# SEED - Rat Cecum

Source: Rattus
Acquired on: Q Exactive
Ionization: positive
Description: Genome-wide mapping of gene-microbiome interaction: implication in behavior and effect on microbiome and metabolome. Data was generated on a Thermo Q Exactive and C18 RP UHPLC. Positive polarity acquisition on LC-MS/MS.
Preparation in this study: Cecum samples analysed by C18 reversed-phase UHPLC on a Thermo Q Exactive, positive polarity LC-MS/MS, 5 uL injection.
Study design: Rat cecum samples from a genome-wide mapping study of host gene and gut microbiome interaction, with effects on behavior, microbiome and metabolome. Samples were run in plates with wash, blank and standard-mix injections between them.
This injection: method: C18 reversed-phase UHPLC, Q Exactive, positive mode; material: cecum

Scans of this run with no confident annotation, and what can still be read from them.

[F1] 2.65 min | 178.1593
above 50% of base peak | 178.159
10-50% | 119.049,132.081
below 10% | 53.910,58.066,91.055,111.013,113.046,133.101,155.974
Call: Ion formula probably C12H20N+.

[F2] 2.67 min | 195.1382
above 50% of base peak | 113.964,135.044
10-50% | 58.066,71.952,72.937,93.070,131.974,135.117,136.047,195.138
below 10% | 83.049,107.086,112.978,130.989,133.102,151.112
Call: Ion C12H19O2+, likely [M+H]+ of C12H18O2; structure open. Some main peaks are unassigned, so the spectrum may be mixed.

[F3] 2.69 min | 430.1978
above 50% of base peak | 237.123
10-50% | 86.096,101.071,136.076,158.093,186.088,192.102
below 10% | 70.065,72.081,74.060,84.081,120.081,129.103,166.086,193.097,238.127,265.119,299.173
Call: Likely Thr-Tyr-Phe, CC(O)C(N)C(=O)NC(Cc1ccc(O)cc1)C(=O)NC(Cc1ccccc1)C(=O)O or a close isomer (C22H27N3O6, [M+H]+).
Candidates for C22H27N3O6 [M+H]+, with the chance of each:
  Thr-Tyr-Phe, CC(O)C(N)C(=O)NC(Cc1ccc(O)cc1)C(=O)NC(Cc1ccccc1)C(=O)O, p=0.72
  not listed, p=0.28
Annotated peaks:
  70.065 C4H8N+
  72.081 C4H10N+
  74.060 C3H8NO+
  84.081 C5H10N+
  86.096 C5H12N+
  101.071 C4H9N2O+
  120.081 C8H10N+
  129.103 C6H13N2O+
  136.076 C8H10NO+
  158.093 C6H12N3O2+
  166.086 C9H12NO2+
  186.088 C7H12N3O3+
  192.102 C11H14NO2+
  237.123 C12H17N2O3+ (C10H11NO3 lost)
  265.119 C13H17N2O4+ (C9H11NO2 lost)

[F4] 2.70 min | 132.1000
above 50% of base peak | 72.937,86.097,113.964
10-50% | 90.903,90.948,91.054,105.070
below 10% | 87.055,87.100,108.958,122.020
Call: Ion C6H14NO2+, likely [M+H]+ of C6H13NO2; structure open. Some main peaks are unassigned, so the spectrum may be mixed.

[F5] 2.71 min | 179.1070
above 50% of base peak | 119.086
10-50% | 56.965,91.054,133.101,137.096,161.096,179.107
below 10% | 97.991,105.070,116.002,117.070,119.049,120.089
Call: Ion C11H15O2+, likely [M+H]+ of C11H14O2; structure open.
Annotated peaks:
  91.054 C7H7+ (C4H8O2 lost)
  105.070 C8H9+ (C3H6O2 lost)
  117.070 C9H9+ (C2H6O2 lost)
  119.086 C9H11+ (C2H4O2 lost)
  133.101 C10H13+ (CH2O2 lost)
  137.096 C9H13O+ (C2H2O lost)
  161.096 C11H13O+ (H2O lost)
  179.107 precursor

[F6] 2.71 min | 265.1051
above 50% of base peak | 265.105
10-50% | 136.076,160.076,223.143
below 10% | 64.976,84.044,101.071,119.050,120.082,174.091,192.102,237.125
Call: Low-mass fragments fit 136.076 C8H10NO+, 101.071 C4H9N2O+, 84.044 C4H6NO+. Commonly read as 136.076 (tyrosine immonium), 84.044 (glutamate or glutamine fragment), though other structures fit. Formula: undetermined. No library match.

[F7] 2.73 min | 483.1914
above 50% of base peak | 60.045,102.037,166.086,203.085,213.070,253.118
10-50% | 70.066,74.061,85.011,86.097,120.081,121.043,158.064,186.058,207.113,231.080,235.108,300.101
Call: Ion C21H31N4O7S+, likely [M+H]+ of C21H30N4O7S; structure open.
Annotated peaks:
  60.045 C2H6NO+
  70.066 C4H8N+
  74.061 C3H8NO+
  85.011 C4H5S+
  86.097 C5H12N+
  102.037 C4H8NS+
  120.081 C8H10N+
  121.043 C3H9N2OS+
  158.064 C7H12NOS+
  166.086 C9H12NO2+
  186.058 C8H12NO2S+
  207.113 C11H15N2O2+
  235.108 C12H15N2O3+
  253.118 C12H17N2O4+

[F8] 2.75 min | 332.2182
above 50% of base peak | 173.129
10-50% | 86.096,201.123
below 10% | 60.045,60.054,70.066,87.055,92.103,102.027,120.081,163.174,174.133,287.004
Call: Tentatively Ser-Ile-Leu, CCC(C)C(NC(=O)C(N)CO)C(=O)NC(CC(C)C)C(=O)O or a related isomer (C15H29N3O5, [M+H]+).
Candidates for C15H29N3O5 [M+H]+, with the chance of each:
  Ser-Ile-Ile, CCC(C)C(NC(=O)C(NC(=O)C(N)CO)C(C)CC)C(=O)O, p=0.16
  Ser-Ile-Leu, CCC(C)C(NC(=O)C(N)CO)C(=O)NC(CC(C)C)C(=O)O, p=0.10
  Ser-Leu-Leu, CC(C)CC(NC(=O)C(CC(C)C)NC(=O)C(N)CO)C(=O)O, p=0.04
  Ser-Leu-Ile, CCC(C)C(NC(=O)C(CC(C)C)NC(=O)C(N)CO)C(=O)O, p=0.04
  not listed, p=0.66
Annotated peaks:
  86.096 C5H12N+
  120.081 C8H10N+
  173.129 C8H17N2O2+ (C7H13NO3 lost)
  201.123 C9H17N2O3+ (C6H13NO2 lost)

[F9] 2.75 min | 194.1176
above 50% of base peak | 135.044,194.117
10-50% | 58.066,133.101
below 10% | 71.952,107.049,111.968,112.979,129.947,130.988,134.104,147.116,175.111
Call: Tentatively (4-carboxyphenyl)methyl-trimethylazanium, C[N+](C)(C)Cc1ccc(C(=O)O)cc1 (C11H16NO2, [M]+).
Candidates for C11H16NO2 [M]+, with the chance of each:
  (4-carboxyphenyl)methyl-trimethylazanium, C[N+](C)(C)Cc1ccc(C(=O)O)cc1, p=0.55
  (3-carboxyphenyl)methyl-trimethylazanium, C[N+](C)(C)Cc1cccc(C(=O)O)c1, p=0.06
  not listed, p=0.39
Annotated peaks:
  58.066 C3H8N+ (C8H8O2 lost)
  133.101 C10H13+ (CH3NO2 lost)
  135.044 C8H7O2+ (C3H9N lost)
  194.117 precursor

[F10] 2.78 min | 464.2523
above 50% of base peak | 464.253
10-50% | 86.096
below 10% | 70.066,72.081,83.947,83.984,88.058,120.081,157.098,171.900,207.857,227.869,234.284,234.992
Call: Ion C25H35N3NaO4+, likely [M+Na]+ of C25H35N3O4; structure open. This ion alone may not settle the call.
Annotated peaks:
  70.066 C4H8N+
  72.081 C4H10N+
  83.984 C3O3+•
  86.096 C5H12N+
  120.081 C8H10N+
  464.253 precursor

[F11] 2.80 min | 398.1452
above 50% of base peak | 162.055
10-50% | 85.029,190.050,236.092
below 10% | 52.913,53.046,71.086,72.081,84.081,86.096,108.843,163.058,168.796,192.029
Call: Ion C18H24NO9+, likely [M+H]+ of C18H23NO9; structure open.
Candidates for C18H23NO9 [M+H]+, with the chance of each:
  CCOC(=O)CC1C(=O)Nc2c(OC3OC(CO)C(O)C(O)C3O)cccc21 (in silico), p=0.14
  not listed, p=0.86
Annotated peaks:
  72.081 C4H10N+
  85.029 C4H5O2+
  86.096 C5H12N+
  162.055 C9H8NO2+
  190.050 C10H8NO3+
  236.092 C12H14NO4+ (C6H10O5 lost)

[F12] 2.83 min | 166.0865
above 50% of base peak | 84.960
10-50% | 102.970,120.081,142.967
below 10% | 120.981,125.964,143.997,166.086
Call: Composition C9H12NO2+; not identified further. Some main peaks are unassigned, so the spectrum may be mixed.

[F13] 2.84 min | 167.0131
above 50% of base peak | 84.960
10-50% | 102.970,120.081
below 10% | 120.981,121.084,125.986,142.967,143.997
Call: Reads as calcium adduct ion (CaC5H7N2O2+).

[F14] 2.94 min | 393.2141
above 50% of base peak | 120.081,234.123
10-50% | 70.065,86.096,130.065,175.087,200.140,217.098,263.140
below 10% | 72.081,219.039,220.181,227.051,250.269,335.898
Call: Tentatively Asn-Phe-Leu, CC(C)CC(NC(=O)C(Cc1ccccc1)NC(=O)C(N)CC(N)=O)C(=O)O or a related isomer (C19H28N4O5, [M+H]+).
Candidates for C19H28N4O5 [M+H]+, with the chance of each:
  Asn-Phe-Leu, CC(C)CC(NC(=O)C(Cc1ccccc1)NC(=O)C(N)CC(N)=O)C(=O)O, p=0.32
  Asn-Phe-Ile, CCC(C)C(NC(=O)C(Cc1ccccc1)NC(=O)C(N)CC(N)=O)C(=O)O, p=0.09
  not listed, p=0.59
Annotated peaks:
  70.065 C4H8N+
  72.081 C4H10N+
  86.096 C5H12N+
  120.081 C8H10N+
  130.065 C9H8N+
  175.087 C10H11N2O+
  200.140 C9H18N3O2+ (C10H11NO3 lost)
  220.181 C13H22N3+ (C6H7NO5 lost)
  234.123 C12H16N3O2+ (C7H13NO3 lost)
  263.140 C14H19N2O3+ (C5H10N2O2 lost)

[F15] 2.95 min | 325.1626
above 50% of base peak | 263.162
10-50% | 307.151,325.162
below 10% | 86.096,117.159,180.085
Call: Composition C15H26NaO6+; not identified further. A better scan would help confirm this.
Annotated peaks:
  263.162 C14H24NaO3+ (CH2O3 lost)
  307.151 C15H24NaO5+ (H2O lost)
  325.162 precursor

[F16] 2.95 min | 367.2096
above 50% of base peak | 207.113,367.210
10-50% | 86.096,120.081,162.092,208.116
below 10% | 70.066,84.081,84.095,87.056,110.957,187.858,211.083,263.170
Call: Low-mass fragments fit 120.081 C8H10N+, 87.056 C3H7N2O+, 86.096 C5H12N+, 84.081 C5H10N+, 70.066 C4H8N+. Commonly read as 120.081 (phenylalanine immonium), 86.096 (leucine or isoleucine immonium), though other structures fit. Formula: undetermined. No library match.

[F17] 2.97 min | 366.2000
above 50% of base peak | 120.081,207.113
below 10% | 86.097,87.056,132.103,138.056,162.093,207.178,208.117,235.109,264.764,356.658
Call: Ion C18H28N3O5+, likely [M+H]+ of C18H27N3O5; structure open.
Candidates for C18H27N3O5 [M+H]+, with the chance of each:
  Ser-Phe-Ile, CCC(C)C(NC(=O)C(Cc1ccccc1)NC(=O)C(N)CO)C(=O)O, p=0.17
  not listed, p=0.83
Annotated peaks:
  86.097 C5H12N+
  87.056 C3H7N2O+
  120.081 C8H10N+
  132.103 C6H14NO2+
  138.056 C7H8NO2+
  207.113 C11H15N2O2+ (C7H13NO3 lost)
  235.109 C12H15N2O3+ (C6H13NO2 lost)

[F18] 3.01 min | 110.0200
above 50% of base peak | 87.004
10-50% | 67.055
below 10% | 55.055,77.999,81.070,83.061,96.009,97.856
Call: Reads as magnesium adduct ion (MgC2H4N3O+). A better scan would help confirm this.

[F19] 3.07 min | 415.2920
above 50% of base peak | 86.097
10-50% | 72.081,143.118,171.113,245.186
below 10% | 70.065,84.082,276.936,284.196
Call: Tentatively CC(C)CC(NC(=O)C(CC(C)C)NC(=O)C(NC(=O)C(C)N)C(C)C)C(=O)O or a related isomer (C20H38N4O5, [M+H]+).
Annotated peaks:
  72.081 C4H10N+
  86.097 C5H12N+
  143.118 C7H15N2O+
  171.113 C8H15N2O2+
  245.186 C12H25N2O3+ (C8H14N2O2 lost)
  284.196 C14H26N3O3+ (C6H13NO2 lost)

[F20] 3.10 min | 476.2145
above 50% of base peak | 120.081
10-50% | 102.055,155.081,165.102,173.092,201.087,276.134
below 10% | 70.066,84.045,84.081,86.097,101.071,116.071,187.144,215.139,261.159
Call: Low-mass fragments fit 173.092 C7H13N2O3+, 165.102 C9H13N2O+, 155.081 C7H11N2O2+, 120.081 C8H10N+, 116.071 C5H10NO2+, 102.055 C4H8NO2+, 101.071 C4H9N2O+, 86.097 C5H12N+, 84.045 C4H6NO+. Commonly read as 120.081 (phenylalanine immonium), though other structures fit. Ranked ion formulas (unconfirmed): C22H30N5O7+ (100% of fragment height). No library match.

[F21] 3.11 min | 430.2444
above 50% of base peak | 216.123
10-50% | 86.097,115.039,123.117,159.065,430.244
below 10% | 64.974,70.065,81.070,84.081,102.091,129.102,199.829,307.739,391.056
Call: Likely COC(=O)CCC(=O)OCCN1C(C)(C)CC(OC(=O)CCC(=O)OC)CC1(C)C (C21H35NO8, [M+H]+).
Candidates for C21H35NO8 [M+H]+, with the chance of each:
  COC(=O)CCC(=O)OCCN1C(C)(C)CC(OC(=O)CCC(=O)OC)CC1(C)C, p=0.75
  not listed, p=0.25
Annotated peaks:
  70.065 C4H8N+
  81.070 C6H9+
  84.081 C5H10N+ tetrahydropyridinium (piperidine type)
  86.097 C5H12N+
  102.091 C5H12NO+
  115.039 C5H7O3+ (*C(=O)CCC(=O)OC)
  123.117 C9H15+
  159.065 C7H11O4+ (*CCOC(=O)CCC(=O)OC)
  216.123 C10H18NO4+
  430.244 precursor

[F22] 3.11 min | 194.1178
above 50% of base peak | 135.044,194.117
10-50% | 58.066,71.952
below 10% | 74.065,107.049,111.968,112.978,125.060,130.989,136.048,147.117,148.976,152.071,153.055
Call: Ion C11H16NO2+, likely [M]+ of C11H16NO2; structure open.
Candidates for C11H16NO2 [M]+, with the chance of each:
  (4-carboxyphenyl)methyl-trimethylazanium, C[N+](C)(C)Cc1ccc(C(=O)O)cc1, p=0.48
  (3-carboxyphenyl)methyl-trimethylazanium, C[N+](C)(C)Cc1cccc(C(=O)O)c1, p=0.03
  not listed, p=0.49
Annotated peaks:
  58.066 C3H8N+ (C8H8O2 lost)
  107.049 C7H7O+ (C4H9NO lost)
  135.044 C8H7O2+ (C3H9N lost)
  194.117 precursor

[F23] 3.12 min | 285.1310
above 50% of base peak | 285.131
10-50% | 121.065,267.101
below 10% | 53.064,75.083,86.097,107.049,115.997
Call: Low-mass fragments fit 121.065 C8H9O+, 107.049 C7H7O+, 86.097 C5H12N+. Commonly read as 86.097 (leucine or isoleucine immonium), though other structures fit. Formula: undetermined. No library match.

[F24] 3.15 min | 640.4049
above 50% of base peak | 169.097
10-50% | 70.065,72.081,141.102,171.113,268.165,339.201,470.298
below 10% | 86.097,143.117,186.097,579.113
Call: Ion formula probably C30H54N7O8+. A better scan would help confirm this.
Annotated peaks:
  70.065 C4H8N+
  72.081 C4H10N+
  86.097 C5H12N+
  141.102 C7H13N2O+
  143.117 C7H15N2O+
  169.097 C8H13N2O2+
  171.113 C8H15N2O2+
  268.165 C13H22N3O3+
  470.298 C22H40N5O6+ (C8H14N2O2 lost)

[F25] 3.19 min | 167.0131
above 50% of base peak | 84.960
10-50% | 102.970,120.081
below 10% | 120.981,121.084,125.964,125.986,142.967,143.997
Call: Reads as calcium adduct ion (CaC5H7N2O2+).
